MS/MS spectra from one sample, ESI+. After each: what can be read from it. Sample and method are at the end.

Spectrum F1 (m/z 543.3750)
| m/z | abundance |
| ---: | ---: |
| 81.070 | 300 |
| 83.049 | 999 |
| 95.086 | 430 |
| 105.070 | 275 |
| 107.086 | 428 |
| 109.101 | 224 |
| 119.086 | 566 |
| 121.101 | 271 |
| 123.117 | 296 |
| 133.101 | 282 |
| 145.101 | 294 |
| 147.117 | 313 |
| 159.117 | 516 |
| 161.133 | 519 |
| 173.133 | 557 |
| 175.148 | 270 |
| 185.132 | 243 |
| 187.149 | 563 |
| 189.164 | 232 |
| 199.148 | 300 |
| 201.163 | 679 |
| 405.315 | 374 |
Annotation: Low-mass fragments fit 173.133 C13H17+, 161.133 C12H17+, 159.117 C12H15+, 147.117 C11H15+, 145.101 C11H13+, 133.101 C10H13+, 123.117 C9H15+, 121.101 C9H13+, 119.086 C9H11+, 109.101 C8H13+, 107.086 C8H11+, 105.070 C8H9+, 95.086 C7H11+, 81.070 C6H9+. RT 205 s.

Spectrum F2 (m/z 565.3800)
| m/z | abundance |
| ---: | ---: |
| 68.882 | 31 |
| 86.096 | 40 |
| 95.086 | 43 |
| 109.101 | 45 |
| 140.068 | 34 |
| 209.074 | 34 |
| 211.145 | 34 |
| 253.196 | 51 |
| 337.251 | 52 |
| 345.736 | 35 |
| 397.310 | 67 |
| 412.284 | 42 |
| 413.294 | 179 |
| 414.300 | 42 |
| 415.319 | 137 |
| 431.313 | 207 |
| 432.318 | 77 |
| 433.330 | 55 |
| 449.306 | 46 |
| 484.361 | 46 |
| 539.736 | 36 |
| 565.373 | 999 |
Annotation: Low-mass fragments fit 109.101 C8H13+, 95.086 C7H11+, 86.096 C5H12N+. Possible markers: 86.096 (leucine or isoleucine immonium). RT 207 s.

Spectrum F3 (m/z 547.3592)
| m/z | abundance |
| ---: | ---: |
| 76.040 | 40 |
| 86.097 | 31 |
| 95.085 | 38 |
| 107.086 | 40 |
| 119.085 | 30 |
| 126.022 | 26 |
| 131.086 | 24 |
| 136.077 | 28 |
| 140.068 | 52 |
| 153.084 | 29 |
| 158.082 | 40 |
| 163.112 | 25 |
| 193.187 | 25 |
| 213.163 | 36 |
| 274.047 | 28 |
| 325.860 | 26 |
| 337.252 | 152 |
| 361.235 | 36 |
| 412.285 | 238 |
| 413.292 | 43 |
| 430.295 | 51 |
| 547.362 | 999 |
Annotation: Low-mass fragments fit 158.082 C7H12NO3+, 136.077 C8H10NO+, 131.086 C10H11+, 119.085 C9H11+, 107.086 C8H11+, 95.085 C7H11+, 86.097 C5H12N+, 76.040 C2H6NO2+. Ranked ion formulas (unconfirmed): C27H51N2O9+ (score 0.23, explains 83%). RT 208 s.

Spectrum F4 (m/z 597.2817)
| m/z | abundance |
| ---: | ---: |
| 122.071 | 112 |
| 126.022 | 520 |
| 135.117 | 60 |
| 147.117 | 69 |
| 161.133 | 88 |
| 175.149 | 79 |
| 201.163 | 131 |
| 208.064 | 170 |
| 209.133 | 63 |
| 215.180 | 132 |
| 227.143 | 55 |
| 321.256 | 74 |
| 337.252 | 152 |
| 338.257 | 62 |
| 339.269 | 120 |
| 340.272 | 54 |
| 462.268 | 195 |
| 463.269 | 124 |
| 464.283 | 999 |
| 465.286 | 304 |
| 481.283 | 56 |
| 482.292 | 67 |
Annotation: Low-mass fragments fit 161.133 C12H17+, 147.117 C11H15+, 135.117 C10H15+. RT 210 s.

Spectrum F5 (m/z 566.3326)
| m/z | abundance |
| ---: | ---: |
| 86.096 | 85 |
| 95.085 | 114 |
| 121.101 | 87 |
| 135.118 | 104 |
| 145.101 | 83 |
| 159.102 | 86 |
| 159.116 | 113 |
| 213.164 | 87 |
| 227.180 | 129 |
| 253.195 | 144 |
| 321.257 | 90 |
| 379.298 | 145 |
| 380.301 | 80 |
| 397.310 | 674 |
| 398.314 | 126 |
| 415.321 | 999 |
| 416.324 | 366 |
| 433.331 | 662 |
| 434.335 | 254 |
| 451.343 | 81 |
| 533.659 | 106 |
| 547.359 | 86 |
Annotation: Tentative composition C27H52NO9S+. A better scan would help confirm this. RT 211 s.

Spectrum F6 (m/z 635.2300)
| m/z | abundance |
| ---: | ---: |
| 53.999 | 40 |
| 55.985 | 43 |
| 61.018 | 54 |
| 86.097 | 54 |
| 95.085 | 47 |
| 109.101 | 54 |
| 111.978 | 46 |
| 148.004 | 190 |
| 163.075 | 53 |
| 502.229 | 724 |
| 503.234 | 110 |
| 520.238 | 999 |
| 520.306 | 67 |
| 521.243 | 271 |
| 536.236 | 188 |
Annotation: Low-mass fragments fit 109.101 C8H13+, 86.097 C5H12N+. RT 212 s.

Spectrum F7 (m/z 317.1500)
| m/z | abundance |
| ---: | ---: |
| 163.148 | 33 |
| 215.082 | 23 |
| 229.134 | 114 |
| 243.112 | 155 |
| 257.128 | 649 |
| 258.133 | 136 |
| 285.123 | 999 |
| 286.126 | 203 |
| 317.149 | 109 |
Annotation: Likely formula C17H20N2O4 ([M+H]+, ion C17H21N2O4+). Estimated probability 0.88. RT 214 s.
Assigned peaks: 229.134 C14H17N2O+ (C3H4O3 lost); 243.112 C14H15N2O2+ (C3H6O2 lost); 257.128 C15H17N2O2+ (C2H4O2 lost); 285.123 C16H17N2O3+ (CH4O lost); 317.149 C17H21N2O4+ precursor

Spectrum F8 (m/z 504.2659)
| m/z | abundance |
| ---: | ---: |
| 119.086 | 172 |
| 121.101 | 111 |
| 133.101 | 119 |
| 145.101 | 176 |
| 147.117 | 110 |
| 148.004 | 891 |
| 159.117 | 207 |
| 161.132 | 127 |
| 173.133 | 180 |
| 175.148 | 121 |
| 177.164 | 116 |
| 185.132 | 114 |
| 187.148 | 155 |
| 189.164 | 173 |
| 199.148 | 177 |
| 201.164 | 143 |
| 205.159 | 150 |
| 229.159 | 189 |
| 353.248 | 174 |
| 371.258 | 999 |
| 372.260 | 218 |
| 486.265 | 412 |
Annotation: Tentative composition C24H42NO8S+. A better scan would help confirm this. Estimated probability 0.76. RT 215 s.
Assigned peaks: 119.086 C9H11+; 121.101 C9H13+; 133.101 C10H13+; 145.101 C11H13+; 147.117 C11H15+; 159.117 C12H15+; 161.132 C12H17+; 173.133 C13H17+; 175.148 C13H19+; 177.164 C13H21+; 185.132 C14H17+; 187.148 C14H19+; 189.164 C14H21+; 199.148 C15H19+; 201.164 C15H21+; 205.159 C14H21O+; 229.159 C16H21O+

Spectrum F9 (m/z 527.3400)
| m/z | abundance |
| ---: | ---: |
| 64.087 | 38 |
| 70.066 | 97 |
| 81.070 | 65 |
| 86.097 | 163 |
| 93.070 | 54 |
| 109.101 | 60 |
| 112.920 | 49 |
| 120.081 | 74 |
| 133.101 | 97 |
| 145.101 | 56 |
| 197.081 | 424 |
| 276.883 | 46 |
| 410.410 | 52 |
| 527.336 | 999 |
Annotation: Low-mass fragments fit 145.101 C11H13+, 133.101 C10H13+, 120.081 C8H10N+, 109.101 C8H13+, 93.070 C7H9+, 86.097 C5H12N+, 81.070 C6H9+, 70.066 C4H8N+. Possible markers: 120.081 (phenylalanine immonium), 86.097 (leucine or isoleucine immonium), 70.066 (proline immonium). RT 217 s.

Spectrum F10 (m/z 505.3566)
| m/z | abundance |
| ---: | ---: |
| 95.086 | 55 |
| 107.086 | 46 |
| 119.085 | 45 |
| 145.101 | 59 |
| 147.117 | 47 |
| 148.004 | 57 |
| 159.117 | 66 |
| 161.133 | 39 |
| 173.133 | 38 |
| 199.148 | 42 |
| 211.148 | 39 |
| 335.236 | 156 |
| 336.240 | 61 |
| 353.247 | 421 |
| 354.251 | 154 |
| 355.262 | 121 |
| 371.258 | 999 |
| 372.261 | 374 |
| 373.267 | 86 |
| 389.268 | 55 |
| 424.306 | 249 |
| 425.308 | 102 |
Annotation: Low-mass fragments fit 159.117 C12H15+, 145.101 C11H13+, 95.086 C7H11+. RT 218 s.

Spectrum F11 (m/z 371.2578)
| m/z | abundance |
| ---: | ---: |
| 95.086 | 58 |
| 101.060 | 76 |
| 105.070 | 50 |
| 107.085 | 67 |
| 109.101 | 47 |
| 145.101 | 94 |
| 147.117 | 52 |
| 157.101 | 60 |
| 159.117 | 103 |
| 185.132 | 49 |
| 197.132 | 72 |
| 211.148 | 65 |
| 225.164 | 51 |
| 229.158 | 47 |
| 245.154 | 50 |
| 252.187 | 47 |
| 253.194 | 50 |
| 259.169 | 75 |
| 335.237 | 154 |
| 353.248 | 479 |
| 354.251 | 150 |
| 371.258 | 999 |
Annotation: Likely formula C24H38O5 ([M+H-2H2O]+, ion C24H35O3+). Likely class: Steroids and steroid derivatives. Estimated probability 0.78. RT 218 s.
Chance of each structure for C24H38O5 [M+H-2H2O]+: CC(CCC(=O)O)C1CCC2C3C(=CC(O)C12C)C1(C)CCC(O)CC1CC3O (12%); CC(CCC(=O)O)C1CCC2C3C(=O)C(O)C4CC(O)CCC4(C)C3CCC12C (10%); CC(CCC(=O)O)C1CCC2C3C(O)C=C4CC(O)CCC4(C)C3C(O)CC12C (3%); other (75%)
Assigned peaks: 95.086 C7H11+; 101.060 C5H9O2+; 105.070 C8H9+; 107.085 C8H11+; 109.101 C8H13+; 145.101 C11H13+; 147.117 C11H15+; 157.101 C12H13+; 159.117 C12H15+; 185.132 C14H17+; 197.132 C15H17+; 211.148 C16H19+; 225.164 C17H21+; 229.158 C16H21O+; 245.154 C16H21O2+; 253.194 C19H25+; 259.169 C17H23O2+; 335.237 C24H31O+ (2 H2O lost); 353.248 C24H33O2+ (H2O lost); 371.258 C24H35O3+ precursor

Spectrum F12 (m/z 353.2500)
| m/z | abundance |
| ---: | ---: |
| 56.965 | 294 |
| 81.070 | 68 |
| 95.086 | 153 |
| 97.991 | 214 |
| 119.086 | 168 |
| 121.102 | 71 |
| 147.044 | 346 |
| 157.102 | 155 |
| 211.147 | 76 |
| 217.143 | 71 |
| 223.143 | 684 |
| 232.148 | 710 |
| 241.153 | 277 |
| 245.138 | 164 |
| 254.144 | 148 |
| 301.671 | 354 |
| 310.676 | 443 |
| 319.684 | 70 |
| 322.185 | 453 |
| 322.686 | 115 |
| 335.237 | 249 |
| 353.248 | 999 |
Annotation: Tentative composition C24H33O2+. A better scan would help confirm this. Some main peaks are unassigned, so the spectrum may be mixed. RT 219 s.

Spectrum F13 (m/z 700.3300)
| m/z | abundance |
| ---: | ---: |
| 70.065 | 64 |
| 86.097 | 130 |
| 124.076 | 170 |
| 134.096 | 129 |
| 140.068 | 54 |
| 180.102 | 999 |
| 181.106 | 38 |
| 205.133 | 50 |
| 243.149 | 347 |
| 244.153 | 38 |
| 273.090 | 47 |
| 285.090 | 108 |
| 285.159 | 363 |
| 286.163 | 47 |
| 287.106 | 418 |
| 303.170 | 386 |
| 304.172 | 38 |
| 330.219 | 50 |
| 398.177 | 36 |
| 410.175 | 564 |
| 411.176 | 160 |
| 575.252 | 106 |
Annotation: Low-mass fragments fit 134.096 C9H12N+, 86.097 C5H12N+, 70.065 C4H8N+. RT 219 s.

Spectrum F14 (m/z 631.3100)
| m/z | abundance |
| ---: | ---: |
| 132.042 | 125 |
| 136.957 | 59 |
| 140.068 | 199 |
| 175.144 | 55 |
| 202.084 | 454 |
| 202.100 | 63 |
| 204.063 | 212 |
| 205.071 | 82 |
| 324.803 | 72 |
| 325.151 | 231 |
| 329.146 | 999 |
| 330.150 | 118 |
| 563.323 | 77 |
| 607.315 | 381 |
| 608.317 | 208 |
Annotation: Tentative composition C33H44N4NaO7+. Estimated probability 0.51. RT 220 s.
Chance of each structure for C33H44N4O7 [M+Na]+: CCC1=C(C)C(Cc2[nH]c(Cc3[nH]c(CC4NC(=O)C(C)=C4CCO)c(C)c3CCC(=O)O)c(CCC(=O)O)c2C)NC1=O (25%); other (75%)
Assigned peaks: 132.042 C6H7NNaO+; 175.144 C8H19N2O2+; 202.084 C10H13NNaO2+; 204.063 C9H11NNaO3+; 607.315 C33H43N4O7+ (HNa lost); 608.317 C33H44N4O7+•

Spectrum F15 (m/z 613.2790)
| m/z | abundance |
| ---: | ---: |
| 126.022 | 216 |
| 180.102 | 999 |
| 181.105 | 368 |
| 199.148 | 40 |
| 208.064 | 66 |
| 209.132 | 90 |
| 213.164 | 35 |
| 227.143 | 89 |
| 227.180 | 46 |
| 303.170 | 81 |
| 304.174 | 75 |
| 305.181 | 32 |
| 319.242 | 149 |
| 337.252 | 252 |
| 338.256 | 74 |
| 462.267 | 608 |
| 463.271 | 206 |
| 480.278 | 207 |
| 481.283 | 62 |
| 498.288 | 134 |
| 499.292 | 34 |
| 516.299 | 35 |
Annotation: [M+NH4]+ of C26H45NO10S2; a weak lead is 3-Sulfocholyltaurine, CC(CCC(=O)NCCS(=O)(=O)O)C1CCC2C3C(O)CC4CC(OS(=O)(=O)O)CCC4(C)C3CC(O)C12C or something close to it. Likely class: Steroids and steroid derivatives. Estimated probability 0.51. RT 220 s.
Chance of each structure for C26H45NO10S2 [M+NH4]+: 3-Sulfocholyltaurine, CC(CCC(=O)NCCS(=O)(=O)O)C1CCC2C3C(O)CC4CC(OS(=O)(=O)O)CCC4(C)C3CC(O)C12C (13%); CC(CCC(=O)NCCS(=O)(=O)O)C1CCC2C3C(OS(=O)(=O)O)CC4CC(O)CCC4(C)C3CC(O)C12C (6%); CC(CCC(=O)NCCS(=O)(=O)O)C1CCC2C3C(OS(=O)(=O)O)C(O)C4CC(O)CCC4(C)C3CCC12C (4%); other (77%)
Assigned peaks: 126.022 C2H8NO3S+; 180.102 C10H14NO2+; 208.064 C7H14NO4S+; 227.143 C16H19O+; 227.180 C17H23+; 303.170 C17H23N2O3+; 462.267 C22H40NO9+; 480.278 C22H42NO10+

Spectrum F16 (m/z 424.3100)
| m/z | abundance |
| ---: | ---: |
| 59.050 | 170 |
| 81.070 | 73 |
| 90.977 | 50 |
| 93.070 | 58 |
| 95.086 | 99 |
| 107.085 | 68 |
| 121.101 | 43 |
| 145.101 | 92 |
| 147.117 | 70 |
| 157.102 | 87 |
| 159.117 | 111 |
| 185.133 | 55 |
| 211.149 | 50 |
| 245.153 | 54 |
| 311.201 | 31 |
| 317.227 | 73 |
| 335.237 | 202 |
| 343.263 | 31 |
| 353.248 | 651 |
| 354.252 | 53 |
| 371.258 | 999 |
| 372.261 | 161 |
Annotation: Low-mass fragments fit 159.117 C12H15+, 157.102 C12H13+, 147.117 C11H15+, 145.101 C11H13+, 107.085 C8H11+, 95.086 C7H11+, 93.070 C7H9+, 81.070 C6H9+, 59.050 C3H7O+. RT 221 s.

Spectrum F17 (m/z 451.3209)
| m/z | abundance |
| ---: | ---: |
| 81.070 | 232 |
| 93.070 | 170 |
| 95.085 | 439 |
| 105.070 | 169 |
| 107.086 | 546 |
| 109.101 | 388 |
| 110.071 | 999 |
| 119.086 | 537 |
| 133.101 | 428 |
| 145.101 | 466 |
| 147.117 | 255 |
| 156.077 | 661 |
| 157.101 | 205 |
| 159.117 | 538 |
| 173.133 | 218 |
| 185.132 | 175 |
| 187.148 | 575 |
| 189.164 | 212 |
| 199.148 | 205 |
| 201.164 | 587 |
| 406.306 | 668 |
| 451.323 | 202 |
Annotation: Tentative composition C30H43O3+. Estimated probability 0.73. RT 221 s.
Assigned peaks: 81.070 C6H9+; 93.070 C7H9+; 95.085 C7H11+; 105.070 C8H9+; 107.086 C8H11+; 109.101 C8H13+; 119.086 C9H11+; 133.101 C10H13+; 145.101 C11H13+; 147.117 C11H15+; 157.101 C12H13+; 159.117 C12H15+; 173.133 C13H17+; 185.132 C14H17+; 187.148 C14H19+; 189.164 C14H21+; 199.148 C15H19+; 201.164 C15H21+; 451.323 C30H43O3+ precursor

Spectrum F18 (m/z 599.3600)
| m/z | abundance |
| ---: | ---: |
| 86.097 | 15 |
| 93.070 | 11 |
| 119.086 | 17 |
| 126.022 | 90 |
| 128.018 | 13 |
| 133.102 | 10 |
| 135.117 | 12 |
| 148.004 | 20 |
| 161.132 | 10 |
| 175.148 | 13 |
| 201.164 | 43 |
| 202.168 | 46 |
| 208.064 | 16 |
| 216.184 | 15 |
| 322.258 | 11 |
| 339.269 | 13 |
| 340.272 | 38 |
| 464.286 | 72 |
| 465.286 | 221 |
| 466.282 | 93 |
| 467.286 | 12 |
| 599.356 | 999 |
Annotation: Low-mass fragments fit 135.117 C10H15+, 119.086 C9H11+, 93.070 C7H9+, 86.097 C5H12N+. RT 221 s.

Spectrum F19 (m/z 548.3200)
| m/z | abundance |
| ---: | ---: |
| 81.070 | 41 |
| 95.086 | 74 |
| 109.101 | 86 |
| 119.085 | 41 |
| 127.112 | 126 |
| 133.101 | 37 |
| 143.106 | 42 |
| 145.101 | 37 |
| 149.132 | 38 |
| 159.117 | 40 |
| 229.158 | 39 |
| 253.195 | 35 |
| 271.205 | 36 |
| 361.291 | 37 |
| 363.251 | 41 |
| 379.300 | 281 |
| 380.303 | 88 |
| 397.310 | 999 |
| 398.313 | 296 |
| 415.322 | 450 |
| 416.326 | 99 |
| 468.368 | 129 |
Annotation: Tentative composition C27H50NO8S+. RT 222 s.

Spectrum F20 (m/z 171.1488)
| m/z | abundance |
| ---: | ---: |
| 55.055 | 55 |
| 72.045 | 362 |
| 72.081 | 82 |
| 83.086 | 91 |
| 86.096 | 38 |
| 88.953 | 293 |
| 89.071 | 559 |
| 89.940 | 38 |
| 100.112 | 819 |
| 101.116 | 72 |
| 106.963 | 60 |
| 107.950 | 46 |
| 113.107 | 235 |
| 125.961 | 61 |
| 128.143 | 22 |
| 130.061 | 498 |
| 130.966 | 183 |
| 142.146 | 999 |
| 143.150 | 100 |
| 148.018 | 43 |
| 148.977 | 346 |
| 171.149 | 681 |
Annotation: Likely formula C9H18N2O ([M+H]+, ion C9H19N2O+). Estimated probability 0.79. RT 222 s.
Chance of each structure for C9H18N2O [M+H]+: 2-amino-N-cyclohexylpropanamide, CC(N)C(=O)NC1CCCCC1 (24%); 1-Cyclohexyl-3-ethylurea, CCNC(=O)NC1CCCCC1 (12%); other (64%)
Assigned peaks: 55.055 C4H7+; 72.045 C3H6NO+ (C6H13N lost); 72.081 C4H10N+ (C5H9NO lost); 83.086 C6H11+ (C3H8N2O lost); 89.071 C3H9N2O+ (C6H10 lost); 100.112 C6H14N+ (C3H5NO lost); 113.107 C6H13N2+ (C3H6O lost); 171.149 C9H19N2O+ precursor

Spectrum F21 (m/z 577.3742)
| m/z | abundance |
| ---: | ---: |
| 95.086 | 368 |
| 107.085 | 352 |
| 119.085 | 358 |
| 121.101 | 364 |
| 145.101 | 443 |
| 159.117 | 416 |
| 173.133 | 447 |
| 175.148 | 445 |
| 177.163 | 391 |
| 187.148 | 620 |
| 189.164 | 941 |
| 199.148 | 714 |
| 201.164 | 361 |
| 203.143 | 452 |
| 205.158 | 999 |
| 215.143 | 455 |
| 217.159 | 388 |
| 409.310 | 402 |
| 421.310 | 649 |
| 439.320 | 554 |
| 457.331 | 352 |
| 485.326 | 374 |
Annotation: Tentative composition C33H53O8+. Estimated probability 0.65. RT 223 s.
Assigned peaks: 95.086 C7H11+; 107.085 C8H11+; 119.085 C9H11+; 121.101 C9H13+; 145.101 C11H13+; 159.117 C12H15+; 173.133 C13H17+; 175.148 C13H19+; 177.163 C13H21+; 187.148 C14H19+; 189.164 C14H21+; 199.148 C15H19+; 201.164 C15H21+; 203.143 C14H19O+; 205.158 C14H21O+; 215.143 C15H19O+; 217.159 C15H21O+; 409.310 C28H41O2+; 439.320 C29H43O3+; 457.331 C29H45O4+; 485.326 C30H45O5+ (C3H8O3 lost)

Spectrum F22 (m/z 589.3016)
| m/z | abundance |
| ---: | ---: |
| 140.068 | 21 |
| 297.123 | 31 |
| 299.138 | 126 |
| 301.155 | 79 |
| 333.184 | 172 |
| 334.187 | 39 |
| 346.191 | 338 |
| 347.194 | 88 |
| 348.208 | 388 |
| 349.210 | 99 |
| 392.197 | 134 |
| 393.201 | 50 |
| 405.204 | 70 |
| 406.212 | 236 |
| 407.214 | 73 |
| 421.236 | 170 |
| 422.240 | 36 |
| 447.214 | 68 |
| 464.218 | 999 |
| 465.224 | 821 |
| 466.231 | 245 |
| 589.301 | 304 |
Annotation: Likely formula C33H40N4O6 ([M+H]+, ion C33H41N4O6+). Likely class: Tetrapyrroles and derivatives. Estimated probability 0.83. RT 223 s.
Chance of each structure for C33H40N4O6 [M+H]+: CC=C1C(=CC2=NC(=Cc3[nH]c(CC4NC(=O)C(CC)=C4C)c(C)c3CCC(=O)O)C(CCC(=O)O)=C2C)NC(=O)C1C (in silico) (10%); other (90%)
Assigned peaks: 299.138 C17H19N2O3+; 301.155 C17H21N2O3+; 346.191 C22H24N3O+; 348.208 C22H26N3O+; 392.197 C23H26N3O3+; 406.212 C24H28N3O3+; 447.214 C28H31O5+; 464.218 C26H30N3O5+; 465.224 C26H31N3O5+•; 466.231 C26H32N3O5+; 589.301 C33H41N4O6+ precursor

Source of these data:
Sample origin: Mus musculus
Acquired on: Q Exactive
Preparation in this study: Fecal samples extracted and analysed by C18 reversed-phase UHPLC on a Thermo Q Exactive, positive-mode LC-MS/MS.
Method: C18 RP UHPLC, Q Exactive, positive mode
Treatment: sleep disruption
Latitude and longitude as deposited: 42.06 N, 87.67 W
Strain: C57BL/6N
Time: day 4 of sleep disruption
Material: feces
Medium: high-fat diet
Title: ONR MouseStudy
